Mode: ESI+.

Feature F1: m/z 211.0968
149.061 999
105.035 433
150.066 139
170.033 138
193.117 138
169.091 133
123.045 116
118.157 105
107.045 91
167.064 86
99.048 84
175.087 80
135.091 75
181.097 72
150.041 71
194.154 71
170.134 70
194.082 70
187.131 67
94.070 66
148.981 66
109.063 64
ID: Best ion formula, uncertain: C11H15O4+. Confidence 0.60. It comes off at 181 s.
Ranked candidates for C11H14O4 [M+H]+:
2-(2-Hydroxyethoxy)ethyl benzoate, O=C(OCCOCCO)c1ccccc1 0.14
not listed 0.86

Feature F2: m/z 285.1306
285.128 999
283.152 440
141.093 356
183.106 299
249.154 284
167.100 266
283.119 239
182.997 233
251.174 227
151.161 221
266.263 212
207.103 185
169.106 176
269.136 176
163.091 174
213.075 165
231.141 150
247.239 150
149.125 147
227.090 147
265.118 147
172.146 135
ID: Composition C12H22NaO6+; not identified further. Another ion of the same compound would help confirm this. Much of the strong signal is not assigned to this ion. It comes off at 182 s.

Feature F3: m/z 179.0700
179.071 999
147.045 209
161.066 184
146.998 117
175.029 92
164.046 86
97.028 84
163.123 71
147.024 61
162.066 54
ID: Precursor loses CH4O to 147.045. [M+H]+ of C10H10O3; best candidate, uncertain: Methyl 4-hydroxycinnamate, COC(=O)C=Cc1ccc(O)cc1. It comes off at 182 s.

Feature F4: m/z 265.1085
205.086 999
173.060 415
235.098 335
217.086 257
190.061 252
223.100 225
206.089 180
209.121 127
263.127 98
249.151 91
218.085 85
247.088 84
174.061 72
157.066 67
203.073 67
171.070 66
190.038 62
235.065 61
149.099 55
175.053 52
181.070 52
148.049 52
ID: Precursor loses CH2O to 235.098, C2H2O to 223.100, C2H4O2 to 205.086. Composition C14H17O5+; not identified further. This scan alone may not settle the call. Confidence 0.98. It comes off at 184 s.

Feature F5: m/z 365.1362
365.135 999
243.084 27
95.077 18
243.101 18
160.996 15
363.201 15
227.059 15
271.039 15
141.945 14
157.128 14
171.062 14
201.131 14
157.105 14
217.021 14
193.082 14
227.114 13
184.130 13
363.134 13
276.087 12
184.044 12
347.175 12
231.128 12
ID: Composition C20H22NaO5+; not identified further. Another ion of the same compound would help confirm this. It comes off at 185 s.

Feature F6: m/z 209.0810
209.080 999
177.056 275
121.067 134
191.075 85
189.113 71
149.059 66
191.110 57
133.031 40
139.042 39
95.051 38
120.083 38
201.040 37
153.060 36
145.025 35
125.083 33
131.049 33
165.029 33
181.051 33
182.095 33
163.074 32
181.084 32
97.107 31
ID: Precursor loses C2H4 to 181.051, CH4O to 177.056, C2H4O2 to 149.059. Composition C11H13O4+; not identified further. It comes off at 185 s.

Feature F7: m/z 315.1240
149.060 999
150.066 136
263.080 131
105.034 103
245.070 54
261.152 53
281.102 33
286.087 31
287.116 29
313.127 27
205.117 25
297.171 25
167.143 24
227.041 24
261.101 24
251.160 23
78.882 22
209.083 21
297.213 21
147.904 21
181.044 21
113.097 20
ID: Likely Diethylene glycol dibenzoate, O=C(OCCOCCOC(=O)c1ccccc1)c1ccccc1 (C18H18O5, [M+H]+). This scan alone may not settle the call. Confidence 0.87. It comes off at 185 s.
Ranked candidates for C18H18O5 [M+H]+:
Diethylene glycol dibenzoate, O=C(OCCOCCOC(=O)c1ccccc1)c1ccccc1 0.87
not listed 0.13

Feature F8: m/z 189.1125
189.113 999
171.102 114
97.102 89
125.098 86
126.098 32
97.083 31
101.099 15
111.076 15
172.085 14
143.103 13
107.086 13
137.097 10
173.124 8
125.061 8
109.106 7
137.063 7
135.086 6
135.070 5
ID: Precursor loses H2O to 171.102, CH2O2 + H2O to 125.098. [M+H]+ of C9H16O4; best candidate, uncertain: Azelaic acid, O=C(O)CCCCCCCC(=O)O. Likely class: Fatty Acyls. Confidence 0.68. It comes off at 186 s.
Ranked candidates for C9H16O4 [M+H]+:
Azelaic acid, O=C(O)CCCCCCCC(=O)O 0.68
not listed 0.32

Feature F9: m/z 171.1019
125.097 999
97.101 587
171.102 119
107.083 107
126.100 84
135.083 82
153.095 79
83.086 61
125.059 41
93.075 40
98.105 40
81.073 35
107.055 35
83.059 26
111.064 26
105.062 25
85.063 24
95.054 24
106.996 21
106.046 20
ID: Precursor loses CH2O2 to 125.097, C2H2O3 to 97.101. Composition C9H15O3+; not identified further. This scan alone may not settle the call. Confidence 0.98. It comes off at 186 s.

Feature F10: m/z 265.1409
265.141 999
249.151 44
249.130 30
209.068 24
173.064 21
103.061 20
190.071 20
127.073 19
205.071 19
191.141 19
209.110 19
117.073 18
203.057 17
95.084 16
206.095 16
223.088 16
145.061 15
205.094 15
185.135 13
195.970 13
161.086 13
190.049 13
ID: Precursor loses C2H2O3 to 191.141. Best ion formula, uncertain: C15H21O4+. This scan alone may not settle the call. It comes off at 186 s.

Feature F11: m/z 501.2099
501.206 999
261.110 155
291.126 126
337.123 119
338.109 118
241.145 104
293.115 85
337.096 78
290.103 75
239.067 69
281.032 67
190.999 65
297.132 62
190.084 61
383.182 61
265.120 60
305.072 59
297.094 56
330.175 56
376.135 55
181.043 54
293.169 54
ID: Best ion formula, uncertain: C25H34NaO9+. Another ion of the same compound would help confirm this. Confidence 0.68. It comes off at 190 s.

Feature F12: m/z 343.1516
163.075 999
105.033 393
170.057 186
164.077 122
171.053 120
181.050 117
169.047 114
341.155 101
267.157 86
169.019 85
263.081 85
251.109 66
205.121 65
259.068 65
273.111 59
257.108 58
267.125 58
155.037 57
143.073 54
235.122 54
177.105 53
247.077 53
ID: [M+H]+ of C20H22O5; best candidate, uncertain: Di(propylene glycol) dibenzoate, CC(COCC(C)OC(=O)c1ccccc1)OC(=O)c1ccccc1. Likely class: Benzene and substituted derivatives. Confidence 0.52. It comes off at 192 s.
Ranked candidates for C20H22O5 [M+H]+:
Di(propylene glycol) dibenzoate, CC(COCC(C)OC(=O)c1ccccc1)OC(=O)c1ccccc1 0.52
3-(3-benzoyloxypropoxy)propyl benzoate, O=C(OCCCOCCCOC(=O)c1ccccc1)c1ccccc1 0.08
2-(2-benzoyloxypropoxy)propyl benzoate, CC(COC(=O)c1ccccc1)OCC(C)OC(=O)c1ccccc1 0.07
3-(2-benzoyloxypropoxy)propyl benzoate, CC(COCCCOC(=O)c1ccccc1)OC(=O)c1ccccc1 0.03
not listed 0.30

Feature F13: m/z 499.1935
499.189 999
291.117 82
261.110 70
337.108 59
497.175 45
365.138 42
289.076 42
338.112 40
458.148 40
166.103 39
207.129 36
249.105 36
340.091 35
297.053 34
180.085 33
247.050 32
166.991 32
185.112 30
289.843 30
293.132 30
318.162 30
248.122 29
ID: Best ion formula, uncertain: C25H32NaO9+. Another ion of the same compound would help confirm this. It comes off at 193 s.

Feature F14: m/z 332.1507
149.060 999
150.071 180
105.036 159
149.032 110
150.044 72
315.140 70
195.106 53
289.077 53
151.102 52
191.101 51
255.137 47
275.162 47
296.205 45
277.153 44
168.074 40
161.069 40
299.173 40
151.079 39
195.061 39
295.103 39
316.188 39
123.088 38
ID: Composition C18H22NO5+; not identified further. This scan alone may not settle the call. Confidence 0.96. It comes off at 193 s.
Ranked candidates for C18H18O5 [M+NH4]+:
Diethylene glycol dibenzoate, O=C(OCCOCCOC(=O)c1ccccc1)c1ccccc1 0.30
not listed 0.70

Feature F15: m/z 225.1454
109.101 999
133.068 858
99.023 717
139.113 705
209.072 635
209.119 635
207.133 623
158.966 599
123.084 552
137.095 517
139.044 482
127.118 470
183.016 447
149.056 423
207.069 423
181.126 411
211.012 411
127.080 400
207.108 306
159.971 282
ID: Best ion formula, uncertain: C13H21O3+. This scan alone may not settle the call. It comes off at 193 s.

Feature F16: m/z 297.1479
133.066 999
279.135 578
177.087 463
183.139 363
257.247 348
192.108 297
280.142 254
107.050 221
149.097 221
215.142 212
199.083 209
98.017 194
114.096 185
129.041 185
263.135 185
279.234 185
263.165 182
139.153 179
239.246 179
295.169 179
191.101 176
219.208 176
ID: Composition C19H21O3+; not identified further. This scan alone may not settle the call. Much of the strong signal is not assigned to this ion. It comes off at 193 s.

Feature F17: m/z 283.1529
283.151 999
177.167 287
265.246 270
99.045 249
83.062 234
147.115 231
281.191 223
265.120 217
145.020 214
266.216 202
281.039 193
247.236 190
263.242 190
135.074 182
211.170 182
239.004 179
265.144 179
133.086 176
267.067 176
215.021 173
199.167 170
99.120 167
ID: Precursor loses H2O to 265.144. Best ion formula, uncertain: C15H23O5+. This scan alone may not settle the call. Much of the strong signal is not assigned to this ion. It comes off at 195 s.

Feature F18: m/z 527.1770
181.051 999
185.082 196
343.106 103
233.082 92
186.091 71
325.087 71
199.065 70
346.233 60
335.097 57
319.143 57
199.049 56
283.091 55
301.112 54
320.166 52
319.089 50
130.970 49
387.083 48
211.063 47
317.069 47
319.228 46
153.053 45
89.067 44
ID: Likely formula C24H30O13 ([M+H]+, ion C24H31O13+). This scan alone may not settle the call. Confidence 0.75. It comes off at 198 s.
Ranked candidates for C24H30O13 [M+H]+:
COc1cc(C(=O)OCC2OC(Oc3cc(OC)c(OC)c(OC)c3)C(O)C(O)C2O)cc(OC)c1O 0.15
COc1cc(OC)c(OC2OC(COC(=O)c3cc(OC)c(O)c(OC)c3)C(O)C(O)C2O)c(OC)c1 (in silico) 0.03
not listed 0.82

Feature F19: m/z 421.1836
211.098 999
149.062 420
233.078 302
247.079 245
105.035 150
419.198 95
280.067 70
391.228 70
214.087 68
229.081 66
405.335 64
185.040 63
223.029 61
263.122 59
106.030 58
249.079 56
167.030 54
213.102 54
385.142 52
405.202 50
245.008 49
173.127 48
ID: [2M+H]+ of C11H14O4; best candidate, uncertain: 2-(2-Hydroxyethoxy)ethyl benzoate, O=C(OCCOCCO)c1ccccc1. Likely class: Benzene and substituted derivatives. Another ion of the same compound would help confirm this. Confidence 0.70. It comes off at 199 s.

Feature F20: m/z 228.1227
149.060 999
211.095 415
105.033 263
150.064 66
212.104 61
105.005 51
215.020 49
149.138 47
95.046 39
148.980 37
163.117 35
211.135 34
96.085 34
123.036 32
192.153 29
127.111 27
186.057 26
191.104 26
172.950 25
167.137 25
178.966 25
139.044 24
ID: Likely 2-(2-Hydroxyethoxy)ethyl benzoate, O=C(OCCOCCO)c1ccccc1 (C11H14O4, [M+NH4]+). Likely class: Benzene and substituted derivatives. Confidence 0.73. It comes off at 199 s.
Ranked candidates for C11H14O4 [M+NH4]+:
2-(2-Hydroxyethoxy)ethyl benzoate, O=C(OCCOCCO)c1ccccc1 0.73
not listed 0.27

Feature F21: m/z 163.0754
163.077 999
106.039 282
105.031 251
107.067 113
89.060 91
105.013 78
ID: Composition C10H11O2+; not identified further. This scan alone may not settle the call. It comes off at 201 s.

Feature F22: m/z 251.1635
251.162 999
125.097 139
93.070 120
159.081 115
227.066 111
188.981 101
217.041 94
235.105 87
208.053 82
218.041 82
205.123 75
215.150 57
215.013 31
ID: Precursor loses C2H6O to 205.123. Best ion formula, uncertain: C15H23O3+. It comes off at 202 s.

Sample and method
Sample origin: Homo sapiens
Mass spectrometer: maXis
Material: skin swab
Extract: 80% methanol
Treatment: decomposition of donor body outdoors
Method: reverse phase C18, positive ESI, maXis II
Clinical group: deceased
Dataset: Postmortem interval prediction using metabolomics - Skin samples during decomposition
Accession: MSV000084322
